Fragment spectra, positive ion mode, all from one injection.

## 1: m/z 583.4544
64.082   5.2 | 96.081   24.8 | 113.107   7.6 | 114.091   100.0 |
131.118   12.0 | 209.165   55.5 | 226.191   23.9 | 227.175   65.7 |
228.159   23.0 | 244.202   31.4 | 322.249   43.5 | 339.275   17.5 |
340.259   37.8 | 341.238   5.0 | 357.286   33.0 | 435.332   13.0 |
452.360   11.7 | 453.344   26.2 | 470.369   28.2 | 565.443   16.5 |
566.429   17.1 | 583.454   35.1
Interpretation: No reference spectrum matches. Formula: undetermined. Fragments with one fitting formula: 114.091 C6H12NO+, 113.107 C6H13N2+, 96.081 C6H10N+. Observed at 97 s.

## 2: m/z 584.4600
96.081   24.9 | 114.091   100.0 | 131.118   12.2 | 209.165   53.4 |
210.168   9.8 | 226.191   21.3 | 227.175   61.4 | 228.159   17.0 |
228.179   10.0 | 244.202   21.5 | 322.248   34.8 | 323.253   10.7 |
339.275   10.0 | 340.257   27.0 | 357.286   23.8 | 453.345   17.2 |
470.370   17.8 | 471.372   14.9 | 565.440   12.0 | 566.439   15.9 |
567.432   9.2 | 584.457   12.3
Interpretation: Ion formula probably C30H59N6O5+. The selected precursor is its M+1 isotope peak. (p = 0.58). Observed at 98 s.

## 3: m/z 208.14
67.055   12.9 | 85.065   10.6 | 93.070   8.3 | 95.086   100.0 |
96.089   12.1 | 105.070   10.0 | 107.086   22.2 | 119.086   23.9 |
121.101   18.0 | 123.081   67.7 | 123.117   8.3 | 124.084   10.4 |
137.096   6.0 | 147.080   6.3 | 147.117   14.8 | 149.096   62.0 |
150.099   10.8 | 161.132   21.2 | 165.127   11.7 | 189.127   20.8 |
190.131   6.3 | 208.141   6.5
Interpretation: The ion is C13H19O2+. The selected precursor is its M+1 isotope peak. (p = 0.96). Observed at 98 s.

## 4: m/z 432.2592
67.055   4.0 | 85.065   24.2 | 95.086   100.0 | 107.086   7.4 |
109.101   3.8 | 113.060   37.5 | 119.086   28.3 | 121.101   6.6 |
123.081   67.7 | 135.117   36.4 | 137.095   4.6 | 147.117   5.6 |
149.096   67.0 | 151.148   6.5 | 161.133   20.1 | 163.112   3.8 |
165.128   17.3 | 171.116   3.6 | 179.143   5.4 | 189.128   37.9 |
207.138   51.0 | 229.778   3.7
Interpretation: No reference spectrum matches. Formula: undetermined. Fragments with one fitting formula: 165.128 C11H17O+, 161.133 C12H17+, 151.148 C11H19+, 123.081 C8H11O+, 119.086 C9H11+, 113.060 C6H9O2+, 107.086 C8H11+, 95.086 C7H11+, 85.065 C5H9O+. Observed at 99 s.

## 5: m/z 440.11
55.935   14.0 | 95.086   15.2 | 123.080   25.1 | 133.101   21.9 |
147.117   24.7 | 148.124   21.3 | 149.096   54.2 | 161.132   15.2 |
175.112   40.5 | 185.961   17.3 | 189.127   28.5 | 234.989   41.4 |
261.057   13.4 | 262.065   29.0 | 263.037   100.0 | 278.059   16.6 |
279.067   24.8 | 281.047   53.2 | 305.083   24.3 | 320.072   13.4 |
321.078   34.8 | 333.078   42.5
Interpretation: Reads as iron adduct ion (FeC16H31NO7Cl+). (p = 0.59). Observed at 99 s.

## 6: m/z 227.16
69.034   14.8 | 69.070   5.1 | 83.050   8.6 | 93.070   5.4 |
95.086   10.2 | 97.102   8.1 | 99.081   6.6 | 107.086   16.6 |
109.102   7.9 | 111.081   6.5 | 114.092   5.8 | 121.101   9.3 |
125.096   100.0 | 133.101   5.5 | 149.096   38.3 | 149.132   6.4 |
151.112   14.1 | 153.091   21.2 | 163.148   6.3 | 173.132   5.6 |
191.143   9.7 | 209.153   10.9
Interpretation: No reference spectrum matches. Formula: undetermined. Fragments with one fitting formula: 109.102 C8H13+, 97.102 C7H13+, 95.086 C7H11+, 93.070 C7H9+, 69.070 C5H9+. Observed at 100 s.

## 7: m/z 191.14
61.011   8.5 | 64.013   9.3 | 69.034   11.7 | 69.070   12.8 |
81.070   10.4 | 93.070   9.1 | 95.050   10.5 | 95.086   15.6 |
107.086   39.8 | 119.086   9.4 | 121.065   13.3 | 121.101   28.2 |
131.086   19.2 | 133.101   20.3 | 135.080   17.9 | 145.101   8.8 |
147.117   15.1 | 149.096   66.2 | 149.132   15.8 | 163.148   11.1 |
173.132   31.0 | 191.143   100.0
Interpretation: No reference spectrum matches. Formula: undetermined. Fragments with one fitting formula: 149.132 C11H17+, 145.101 C11H13+, 131.086 C10H11+, 119.086 C9H11+, 95.086 C7H11+, 81.070 C6H9+, 69.070 C5H9+, 69.034 C4H5O+. Observed at 100 s.

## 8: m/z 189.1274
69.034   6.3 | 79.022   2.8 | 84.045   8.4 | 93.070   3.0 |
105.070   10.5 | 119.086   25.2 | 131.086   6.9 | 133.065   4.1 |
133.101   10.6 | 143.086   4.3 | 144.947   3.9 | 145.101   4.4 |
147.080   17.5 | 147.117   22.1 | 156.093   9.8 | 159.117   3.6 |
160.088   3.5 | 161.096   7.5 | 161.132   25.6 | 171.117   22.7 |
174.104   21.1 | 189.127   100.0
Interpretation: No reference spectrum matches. Formula: undetermined. Fragments with one fitting formula: 171.117 C13H15+, 161.132 C12H17+, 159.117 C12H15+, 145.101 C11H13+, 143.086 C11H11+, 131.086 C10H11+, 119.086 C9H11+, 105.070 C8H9+, 93.070 C7H9+, 69.034 C4H5O+. Observed at 100 s.

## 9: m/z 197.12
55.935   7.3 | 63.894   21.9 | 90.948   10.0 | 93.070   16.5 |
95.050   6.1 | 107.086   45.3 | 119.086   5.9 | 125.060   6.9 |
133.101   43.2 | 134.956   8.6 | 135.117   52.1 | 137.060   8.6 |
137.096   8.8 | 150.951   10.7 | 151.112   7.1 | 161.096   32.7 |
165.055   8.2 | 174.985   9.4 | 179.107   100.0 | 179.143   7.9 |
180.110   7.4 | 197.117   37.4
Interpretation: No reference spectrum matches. Formula: undetermined. Observed at 101 s.

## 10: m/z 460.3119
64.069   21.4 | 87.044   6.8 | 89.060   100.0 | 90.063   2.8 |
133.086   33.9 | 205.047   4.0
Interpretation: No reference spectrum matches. Formula: undetermined. Fragments with one fitting formula: 89.060 C4H9O2+, 87.044 C4H7O2+. Observed at 102 s.

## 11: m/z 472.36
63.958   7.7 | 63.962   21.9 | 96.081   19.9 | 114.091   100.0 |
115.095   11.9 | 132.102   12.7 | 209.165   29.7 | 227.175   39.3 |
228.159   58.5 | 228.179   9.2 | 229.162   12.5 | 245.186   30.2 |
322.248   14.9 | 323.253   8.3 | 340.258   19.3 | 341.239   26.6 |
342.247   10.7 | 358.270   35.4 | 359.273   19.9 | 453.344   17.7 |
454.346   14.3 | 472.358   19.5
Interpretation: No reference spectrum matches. Formula: undetermined. Fragments with one fitting formula: 114.091 C6H12NO+, 96.081 C6H10N+. Observed at 102 s.

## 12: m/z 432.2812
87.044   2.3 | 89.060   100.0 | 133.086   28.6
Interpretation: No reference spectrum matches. Formula: undetermined. Fragments with one fitting formula: 89.060 C4H9O2+. Observed at 102 s.

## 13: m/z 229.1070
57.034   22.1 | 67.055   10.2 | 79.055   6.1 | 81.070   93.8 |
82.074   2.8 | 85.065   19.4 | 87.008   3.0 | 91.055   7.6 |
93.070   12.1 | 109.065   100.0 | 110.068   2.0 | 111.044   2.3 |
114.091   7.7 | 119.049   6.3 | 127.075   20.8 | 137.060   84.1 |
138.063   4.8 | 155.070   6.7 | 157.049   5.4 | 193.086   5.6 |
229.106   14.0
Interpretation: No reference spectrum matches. Formula: undetermined. Fragments with one fitting formula: 109.065 C7H9O+, 93.070 C7H9+, 91.055 C7H7+, 85.065 C5H9O+, 81.070 C6H9+, 79.055 C6H7+, 67.055 C5H7+, 57.034 C3H5O+. Observed at 103 s.

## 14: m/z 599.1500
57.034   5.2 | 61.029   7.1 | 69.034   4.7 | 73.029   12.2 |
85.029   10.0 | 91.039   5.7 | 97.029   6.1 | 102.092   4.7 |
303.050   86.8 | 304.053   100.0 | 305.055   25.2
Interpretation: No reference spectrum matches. Formula: undetermined. Fragments with one fitting formula: 97.029 C5H5O2+, 91.039 C3H7O3+, 85.029 C4H5O2+, 73.029 C3H5O2+, 61.029 C2H5O2+, 57.034 C3H5O+. Observed at 105 s.

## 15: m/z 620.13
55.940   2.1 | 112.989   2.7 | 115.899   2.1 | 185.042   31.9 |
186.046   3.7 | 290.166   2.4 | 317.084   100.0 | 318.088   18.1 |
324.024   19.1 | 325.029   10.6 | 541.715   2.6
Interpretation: Tentatively Quercetin 3-sambubioside, O=c1c(OC2OC(CO)C(O)C(O)C2OC2OCC(O)C(O)C2O)c(-c2ccc(O)c(O)c2)oc2cc(O)cc(O)c12 or a related isomer (C26H28O16, [M+Na]+). The selected precursor is its M+1 isotope peak. (p = 0.51). Observed at 106 s.

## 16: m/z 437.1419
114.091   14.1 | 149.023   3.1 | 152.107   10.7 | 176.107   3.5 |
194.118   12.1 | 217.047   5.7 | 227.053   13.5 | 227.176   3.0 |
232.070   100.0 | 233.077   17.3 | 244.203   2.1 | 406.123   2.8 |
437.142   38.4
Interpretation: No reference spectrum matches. Formula: undetermined. Fragments with one fitting formula: 114.091 C6H12NO+. Observed at 106 s.

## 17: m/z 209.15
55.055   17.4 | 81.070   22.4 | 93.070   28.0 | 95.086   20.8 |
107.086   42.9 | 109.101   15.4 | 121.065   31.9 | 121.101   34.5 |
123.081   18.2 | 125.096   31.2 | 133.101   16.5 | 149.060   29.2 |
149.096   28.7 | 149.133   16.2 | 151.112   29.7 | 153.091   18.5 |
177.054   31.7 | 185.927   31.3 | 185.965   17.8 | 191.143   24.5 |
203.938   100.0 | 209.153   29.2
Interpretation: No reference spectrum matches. Formula: undetermined. Fragments with one fitting formula: 55.055 C4H7+. Observed at 106 s.

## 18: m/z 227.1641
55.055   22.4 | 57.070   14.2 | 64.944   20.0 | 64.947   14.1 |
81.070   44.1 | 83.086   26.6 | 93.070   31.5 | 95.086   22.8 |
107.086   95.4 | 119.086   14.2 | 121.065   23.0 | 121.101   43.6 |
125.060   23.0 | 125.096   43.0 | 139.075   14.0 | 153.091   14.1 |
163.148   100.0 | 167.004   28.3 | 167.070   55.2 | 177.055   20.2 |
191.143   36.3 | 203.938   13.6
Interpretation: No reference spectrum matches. Formula: undetermined. Fragments with one fitting formula: 163.148 C12H19+, 125.096 C8H13O+, 107.086 C8H11+, 95.086 C7H11+, 93.070 C7H9+, 83.086 C6H11+, 81.070 C6H9+, 57.070 C4H9+, 55.055 C4H7+. Observed at 106 s.

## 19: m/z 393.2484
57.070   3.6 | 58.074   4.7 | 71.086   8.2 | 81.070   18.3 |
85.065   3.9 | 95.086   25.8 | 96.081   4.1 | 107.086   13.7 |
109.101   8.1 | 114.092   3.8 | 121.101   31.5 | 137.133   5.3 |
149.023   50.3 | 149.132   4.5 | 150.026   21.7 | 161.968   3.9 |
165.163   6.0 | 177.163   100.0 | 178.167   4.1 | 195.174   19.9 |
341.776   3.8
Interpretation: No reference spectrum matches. Formula: undetermined. Fragments with one fitting formula: 165.163 C12H21+, 137.133 C10H17+, 109.101 C8H13+, 107.086 C8H11+, 95.086 C7H11+, 81.070 C6H9+, 71.086 C5H11+. Observed at 107 s.

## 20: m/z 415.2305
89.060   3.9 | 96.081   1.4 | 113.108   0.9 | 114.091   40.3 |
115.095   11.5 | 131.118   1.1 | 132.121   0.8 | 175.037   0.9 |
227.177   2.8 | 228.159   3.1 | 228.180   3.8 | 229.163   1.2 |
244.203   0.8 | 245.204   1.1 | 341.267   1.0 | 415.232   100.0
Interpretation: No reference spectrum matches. Formula: undetermined. Fragments with one fitting formula: 114.091 C6H12NO+, 89.060 C4H9O2+. Observed at 107 s.

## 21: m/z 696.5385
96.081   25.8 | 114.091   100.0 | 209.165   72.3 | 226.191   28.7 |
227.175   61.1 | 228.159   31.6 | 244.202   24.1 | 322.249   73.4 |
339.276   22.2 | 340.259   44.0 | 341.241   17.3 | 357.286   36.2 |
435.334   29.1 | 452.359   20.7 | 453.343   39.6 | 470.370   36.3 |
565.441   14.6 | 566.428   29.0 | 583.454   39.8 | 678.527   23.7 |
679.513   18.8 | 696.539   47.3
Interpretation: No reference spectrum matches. Formula: undetermined. Fragments with one fitting formula: 114.091 C6H12NO+, 96.081 C6H10N+. Observed at 108 s.

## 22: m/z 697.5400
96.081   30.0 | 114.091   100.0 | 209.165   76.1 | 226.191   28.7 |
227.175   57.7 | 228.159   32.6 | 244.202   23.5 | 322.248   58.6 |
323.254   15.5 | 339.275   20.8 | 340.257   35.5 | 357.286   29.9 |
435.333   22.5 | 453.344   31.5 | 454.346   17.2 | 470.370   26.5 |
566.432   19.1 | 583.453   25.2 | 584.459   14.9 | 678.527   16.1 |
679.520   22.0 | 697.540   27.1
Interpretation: Ion C36H70N7O6+, likely [M+H]+ of C36H69N7O6; structure open. The selected precursor is its M+1 isotope peak. (p = 0.79). Observed at 108 s.

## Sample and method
Organism: Euphorbiaceae
MS platform: Q-Exactive Plus
Preparation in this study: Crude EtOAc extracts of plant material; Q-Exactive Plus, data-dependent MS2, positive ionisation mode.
Setting: New Caledonia
Method: Q-Exactive Plus, ddMS2, positive mode
Extract: ethyl acetate
Material: plant crude extract
Data set: New Caledonian Euphorbiaceae part1
